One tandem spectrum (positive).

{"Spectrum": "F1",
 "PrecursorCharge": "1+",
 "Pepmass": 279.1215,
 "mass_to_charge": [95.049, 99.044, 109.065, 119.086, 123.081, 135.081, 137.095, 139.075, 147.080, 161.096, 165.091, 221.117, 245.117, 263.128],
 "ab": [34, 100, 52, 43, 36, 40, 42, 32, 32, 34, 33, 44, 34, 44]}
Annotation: Tentative composition C15H19O5+. tR 2.4 min.
Assigned peaks: m/z 95.049 C6H7O+ (loss of C9H12O4); m/z 99.044 C5H7O2+ (loss of C10H12O3); m/z 109.065 C7H9O+ (loss of C8H10O4); m/z 119.086 C9H11+ (loss of C6H8O5); m/z 135.081 C9H11O+ (loss of C6H8O4); m/z 137.095 C9H13O+ (loss of C6H6O4); m/z 139.075 C8H11O2+ (loss of C7H8O3); m/z 147.080 C10H11O+ (loss of C5H8O4); m/z 161.096 C11H13O+ (loss of C4H6O4); m/z 165.091 C10H13O2+ (loss of C5H6O3); m/z 221.117 C13H17O3+ (loss of C2H2O2)

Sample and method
Organism or sample type: Homo sapiens
Acquired on: Q Exactive
Sample metadata: material: skin swab
Data set: Pharm vs Control Skin study
Accession: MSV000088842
